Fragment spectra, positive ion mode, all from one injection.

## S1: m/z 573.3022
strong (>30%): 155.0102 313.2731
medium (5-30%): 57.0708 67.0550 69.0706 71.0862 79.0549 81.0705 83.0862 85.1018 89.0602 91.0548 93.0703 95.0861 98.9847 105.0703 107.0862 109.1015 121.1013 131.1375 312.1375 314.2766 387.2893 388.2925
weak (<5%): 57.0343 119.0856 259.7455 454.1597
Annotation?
Ion formula C25H50O12P+; adduct and structure open. Likely class: Glycerophospholipids. Confidence 0.99. Retention 5.2 min.
Assigned peaks: m/z 155.0102 C3H8O5P+; m/z 121.1013 C9H13+; m/z 119.0856 C9H11+; m/z 109.1015 C8H13+; m/z 107.0862 C8H11+; m/z 105.0703 C8H9+; m/z 98.9847 H4O4P+; m/z 95.0861 C7H11+; m/z 93.0703 C7H9+; m/z 91.0548 C7H7+; m/z 89.0602 C4H9O2+; m/z 85.1018 C6H13+; m/z 83.0862 C6H11+; m/z 81.0705 C6H9+; m/z 79.0549 C6H7+; m/z 71.0862 C5H11+; m/z 69.0706 C5H9+; m/z 67.0550 C5H7+; m/z 57.0708 C4H9+; m/z 57.0343 C3H5O+

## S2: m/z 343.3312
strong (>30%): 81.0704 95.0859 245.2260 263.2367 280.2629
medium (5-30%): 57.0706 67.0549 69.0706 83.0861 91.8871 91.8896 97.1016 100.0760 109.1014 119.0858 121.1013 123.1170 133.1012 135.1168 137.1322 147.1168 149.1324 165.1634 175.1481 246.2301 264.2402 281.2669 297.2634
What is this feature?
By mass alone: 137.1322 C10H17+, 135.1168 C10H15+, 133.1012 C10H13+, 123.1170 C9H15+, 121.1013 C9H13+, 119.0858 C9H11+, 109.1014 C8H13+, 100.0760 C5H10NO+, 97.1016 C7H13+, 95.0859 C7H11+, 83.0861 C6H11+, 81.0704 C6H9+. Retention 5.3 min.

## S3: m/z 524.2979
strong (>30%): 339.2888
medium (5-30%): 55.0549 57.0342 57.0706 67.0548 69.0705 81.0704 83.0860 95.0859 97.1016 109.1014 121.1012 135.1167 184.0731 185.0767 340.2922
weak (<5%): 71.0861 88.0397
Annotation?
Ion formula C24H47NO9P+; adduct and structure open. Retention 5.3 min.

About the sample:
Species: Homo sapiens
Instrument: Q Exactive
Study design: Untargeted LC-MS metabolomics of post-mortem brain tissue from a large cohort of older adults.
Material: brain tissue
Title: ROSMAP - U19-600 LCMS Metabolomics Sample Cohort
